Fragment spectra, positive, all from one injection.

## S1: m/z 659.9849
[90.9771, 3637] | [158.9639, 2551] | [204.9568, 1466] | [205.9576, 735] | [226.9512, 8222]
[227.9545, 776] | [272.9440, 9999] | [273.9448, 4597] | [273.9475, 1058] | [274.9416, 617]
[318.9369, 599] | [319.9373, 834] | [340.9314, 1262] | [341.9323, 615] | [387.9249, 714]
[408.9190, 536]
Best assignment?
Reads as inorganic or metal-containing ion. Confidence 0.80. Retention time: 39 s.

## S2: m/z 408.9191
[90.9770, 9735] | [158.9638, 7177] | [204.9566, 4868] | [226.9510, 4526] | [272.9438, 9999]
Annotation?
Reads as inorganic or metal-containing ion. Confidence 0.80. Retention time: 40 s.

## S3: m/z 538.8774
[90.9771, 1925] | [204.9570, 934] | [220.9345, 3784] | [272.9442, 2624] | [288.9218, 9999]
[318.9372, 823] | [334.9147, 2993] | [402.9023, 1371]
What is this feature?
Reads as inorganic or metal-containing ion. Confidence 0.80. Retention time: 41 s.

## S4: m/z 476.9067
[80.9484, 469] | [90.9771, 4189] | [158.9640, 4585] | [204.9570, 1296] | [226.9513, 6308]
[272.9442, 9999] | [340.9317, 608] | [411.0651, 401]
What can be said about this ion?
Reads as inorganic or metal-containing ion. Confidence 0.80. Retention time: 43 s.

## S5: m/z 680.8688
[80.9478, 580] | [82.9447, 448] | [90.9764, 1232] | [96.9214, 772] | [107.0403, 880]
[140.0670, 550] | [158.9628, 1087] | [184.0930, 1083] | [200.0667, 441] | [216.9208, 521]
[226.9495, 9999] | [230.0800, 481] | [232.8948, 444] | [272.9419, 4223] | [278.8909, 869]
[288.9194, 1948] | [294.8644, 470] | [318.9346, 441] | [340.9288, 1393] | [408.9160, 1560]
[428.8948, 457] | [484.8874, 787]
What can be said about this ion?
Reads as inorganic or metal-containing ion. Confidence 0.65. Retention time: 44 s.

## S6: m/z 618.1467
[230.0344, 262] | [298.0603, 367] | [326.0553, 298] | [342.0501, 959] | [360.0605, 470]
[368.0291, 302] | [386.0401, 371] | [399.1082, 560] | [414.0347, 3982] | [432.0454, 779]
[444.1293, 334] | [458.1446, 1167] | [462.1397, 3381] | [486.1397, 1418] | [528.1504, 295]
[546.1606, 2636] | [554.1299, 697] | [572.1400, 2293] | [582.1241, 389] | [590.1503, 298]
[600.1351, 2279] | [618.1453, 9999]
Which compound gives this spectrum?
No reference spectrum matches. Formula candidates: C20H34N3O15P2+ 0.85. The first would be C20H33N3O15P2 as [M+H]+. Assuming C20H34N3O15P2+: assigned ions: 600.1351 C20H32N3O14P2+, 590.1503 C19H34N3O14P2+, 582.1241 C20H30N3O13P2+, 572.1400 C19H32N3O13P2+, 554.1299 C19H30N3O12P2+, 546.1606 C18H34N3O12P2+, 528.1504 C18H32N3O11P2+, 486.1397 C16H30N3O10P2+, 462.1397 C14H30N3O10P2+, 458.1446 C15H30N3O9P2+, 444.1293 C14H28N3O9P2+, 432.0454 C12H20NO12P2+, 414.0347 C12H18NO11P2+, 399.1082 C13H25N2O8P2+, 386.0401 C11H18NO10P2+, 368.0291 C11H16NO9P2+, 360.0605 C10H20NO9P2+, 342.0501 C10H18NO8P2+. Losses from the precursor: CH2O2 + H2O to 554.1299. Retention time: 68 s.

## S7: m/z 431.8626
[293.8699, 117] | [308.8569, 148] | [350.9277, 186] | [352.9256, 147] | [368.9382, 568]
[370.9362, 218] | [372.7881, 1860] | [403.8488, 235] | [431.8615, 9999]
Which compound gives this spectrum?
Reads as inorganic or metal-containing ion. Confidence 0.80. Retention time: 226 s.

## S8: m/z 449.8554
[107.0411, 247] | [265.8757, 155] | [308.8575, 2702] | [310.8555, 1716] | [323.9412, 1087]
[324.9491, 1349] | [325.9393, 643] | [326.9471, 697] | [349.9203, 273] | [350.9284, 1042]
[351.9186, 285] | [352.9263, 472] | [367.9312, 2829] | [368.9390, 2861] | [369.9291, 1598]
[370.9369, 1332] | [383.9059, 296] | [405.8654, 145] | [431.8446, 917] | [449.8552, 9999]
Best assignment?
Reads as inorganic or metal-containing ion. Confidence 0.80. Retention time: 236 s.

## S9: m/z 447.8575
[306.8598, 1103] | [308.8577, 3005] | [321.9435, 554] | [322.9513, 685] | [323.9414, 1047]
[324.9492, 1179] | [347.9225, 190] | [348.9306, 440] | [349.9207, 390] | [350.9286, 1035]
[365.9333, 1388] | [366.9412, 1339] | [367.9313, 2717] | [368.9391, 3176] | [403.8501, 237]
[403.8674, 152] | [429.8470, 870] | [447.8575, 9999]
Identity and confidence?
Reads as inorganic or metal-containing ion. Confidence 0.80. Retention time: 245 s.

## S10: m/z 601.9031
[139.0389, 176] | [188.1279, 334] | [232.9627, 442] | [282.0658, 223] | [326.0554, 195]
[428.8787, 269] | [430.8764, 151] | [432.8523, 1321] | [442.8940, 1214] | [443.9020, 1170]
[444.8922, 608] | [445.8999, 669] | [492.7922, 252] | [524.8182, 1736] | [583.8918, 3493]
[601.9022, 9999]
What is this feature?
Reads as inorganic or metal-containing ion. Confidence 0.65. Retention time: 315 s.

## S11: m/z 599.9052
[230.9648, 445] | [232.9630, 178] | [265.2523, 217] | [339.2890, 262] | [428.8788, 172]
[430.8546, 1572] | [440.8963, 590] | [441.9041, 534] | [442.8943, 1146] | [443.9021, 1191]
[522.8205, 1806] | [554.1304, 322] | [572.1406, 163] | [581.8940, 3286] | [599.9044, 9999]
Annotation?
Reads as inorganic or metal-containing ion. Confidence 0.80. Retention time: 319 s.

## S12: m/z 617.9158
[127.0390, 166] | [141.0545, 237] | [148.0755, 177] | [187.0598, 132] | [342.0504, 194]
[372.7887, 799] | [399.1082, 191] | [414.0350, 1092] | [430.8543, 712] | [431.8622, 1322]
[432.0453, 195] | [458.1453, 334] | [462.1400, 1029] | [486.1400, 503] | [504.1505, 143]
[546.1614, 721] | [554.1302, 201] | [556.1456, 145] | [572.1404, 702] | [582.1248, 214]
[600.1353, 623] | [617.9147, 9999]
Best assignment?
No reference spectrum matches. No confident formula. By mass alone: 148.0755 C9H10NO+, 141.0545 C7H9O3+, 127.0390 C6H7O3+. Retention time: 328 s.

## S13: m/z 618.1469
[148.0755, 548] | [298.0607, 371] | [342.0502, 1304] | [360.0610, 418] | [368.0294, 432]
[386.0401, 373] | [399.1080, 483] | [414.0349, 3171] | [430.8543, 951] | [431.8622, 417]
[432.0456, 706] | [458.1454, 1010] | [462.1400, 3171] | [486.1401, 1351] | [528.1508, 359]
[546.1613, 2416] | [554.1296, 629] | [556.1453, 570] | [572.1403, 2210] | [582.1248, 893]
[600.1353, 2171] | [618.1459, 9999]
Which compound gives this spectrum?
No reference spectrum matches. Formula candidates: C20H34N3O15P2+ 0.22. Losses from the precursor: 2 H2O to 582.1248. By mass alone: 148.0755 C9H10NO+. Retention time: 350 s.

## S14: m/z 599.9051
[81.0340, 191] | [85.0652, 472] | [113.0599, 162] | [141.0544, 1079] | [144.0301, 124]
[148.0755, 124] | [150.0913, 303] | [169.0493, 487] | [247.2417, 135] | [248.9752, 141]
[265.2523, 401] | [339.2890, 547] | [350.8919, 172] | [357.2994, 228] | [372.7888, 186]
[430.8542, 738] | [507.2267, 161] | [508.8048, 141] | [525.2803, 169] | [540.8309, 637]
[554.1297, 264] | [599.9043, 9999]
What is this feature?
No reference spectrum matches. No confident formula. Losses from the precursor: C3H9N to 540.8309. By mass alone: 150.0913 C9H12NO+, 148.0755 C9H10NO+, 141.0544 C7H9O3+, 113.0599 C6H9O2+, 85.0652 C5H9O+, 81.0340 C5H5O+. Retention time: 371 s.

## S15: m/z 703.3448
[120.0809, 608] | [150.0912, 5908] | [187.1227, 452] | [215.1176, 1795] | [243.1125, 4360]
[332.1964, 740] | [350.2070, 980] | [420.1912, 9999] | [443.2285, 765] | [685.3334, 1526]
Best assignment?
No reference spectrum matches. No confident formula. Losses from the precursor: H2O to 685.3334. By mass alone: 150.0912 C9H12NO+, 120.0809 C8H10N+. Retention time: 384 s.

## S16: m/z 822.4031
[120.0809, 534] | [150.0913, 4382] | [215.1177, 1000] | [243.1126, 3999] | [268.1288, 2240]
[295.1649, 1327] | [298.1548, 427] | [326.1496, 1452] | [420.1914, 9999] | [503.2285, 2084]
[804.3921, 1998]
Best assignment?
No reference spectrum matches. No confident formula. Losses from the precursor: H2O to 804.3921. By mass alone: 150.0913 C9H12NO+, 120.0809 C8H10N+. Retention time: 393 s.

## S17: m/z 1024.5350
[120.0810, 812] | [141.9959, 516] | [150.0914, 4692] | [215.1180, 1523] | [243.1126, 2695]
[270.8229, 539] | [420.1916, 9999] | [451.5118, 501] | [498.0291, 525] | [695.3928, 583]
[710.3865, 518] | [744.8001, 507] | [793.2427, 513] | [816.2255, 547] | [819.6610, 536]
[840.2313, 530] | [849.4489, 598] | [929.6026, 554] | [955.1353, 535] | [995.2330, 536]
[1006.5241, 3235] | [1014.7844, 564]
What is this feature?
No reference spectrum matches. No confident formula. Losses from the precursor: H2O to 1006.5241. By mass alone: 150.0914 C9H12NO+, 120.0810 C8H10N+. Retention time: 401 s.

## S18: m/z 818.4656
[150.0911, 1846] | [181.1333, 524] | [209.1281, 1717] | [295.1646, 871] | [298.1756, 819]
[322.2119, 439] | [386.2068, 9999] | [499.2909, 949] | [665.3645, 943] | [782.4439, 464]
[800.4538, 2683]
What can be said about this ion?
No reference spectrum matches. No confident formula. Losses from the precursor: H2O to 800.4538. By mass alone: 150.0911 C9H12NO+. Retention time: 431 s.

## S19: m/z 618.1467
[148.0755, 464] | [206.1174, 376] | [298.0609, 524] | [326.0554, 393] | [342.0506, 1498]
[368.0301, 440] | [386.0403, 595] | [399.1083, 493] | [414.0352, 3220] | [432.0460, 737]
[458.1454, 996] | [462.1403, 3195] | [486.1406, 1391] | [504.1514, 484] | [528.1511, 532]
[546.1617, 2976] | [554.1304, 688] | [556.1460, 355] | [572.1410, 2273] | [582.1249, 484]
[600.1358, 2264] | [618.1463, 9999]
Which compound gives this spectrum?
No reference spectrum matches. Formula candidates: C20H34N3O15P2+ 0.24. Losses from the precursor: H2O to 600.1358, 2 H2O to 582.1249, CH2O2 to 572.1410, CH2O2 + H2O to 554.1304. By mass alone: 148.0755 C9H10NO+. Retention time: 433 s.

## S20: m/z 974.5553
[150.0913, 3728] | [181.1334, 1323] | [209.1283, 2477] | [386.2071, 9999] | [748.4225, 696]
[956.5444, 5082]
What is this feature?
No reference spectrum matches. No confident formula. Losses from the precursor: H2O to 956.5444. By mass alone: 150.0913 C9H12NO+. Retention time: 434 s.

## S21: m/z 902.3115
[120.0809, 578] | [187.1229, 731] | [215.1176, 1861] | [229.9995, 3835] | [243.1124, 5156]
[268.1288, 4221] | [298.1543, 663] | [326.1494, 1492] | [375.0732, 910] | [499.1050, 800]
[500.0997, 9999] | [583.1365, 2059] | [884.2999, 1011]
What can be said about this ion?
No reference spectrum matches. No confident formula. Losses from the precursor: H2O to 884.2999. By mass alone: 120.0809 C8H10N+. Retention time: 437 s.

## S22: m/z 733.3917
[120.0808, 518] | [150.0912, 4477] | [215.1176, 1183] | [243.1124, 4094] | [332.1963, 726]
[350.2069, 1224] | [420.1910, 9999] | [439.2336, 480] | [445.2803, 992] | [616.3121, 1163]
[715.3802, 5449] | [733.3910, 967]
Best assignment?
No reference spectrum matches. No confident formula. Losses from the precursor: H2O to 715.3802. By mass alone: 150.0912 C9H12NO+, 120.0808 C8H10N+. Retention time: 442 s.

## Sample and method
Sample origin: Cyanobacteria
Instrument: Q Exactive
Preparation in this study: Crude extract, SPE fractions and purified compound analysed by UHR-MS/MS on a Q Exactive at 140k resolution.
Extract: crude extract
Method: Q Exactive, 140k resolution
Dataset: MS/MS screening of Rivulariapeptolide Extracts
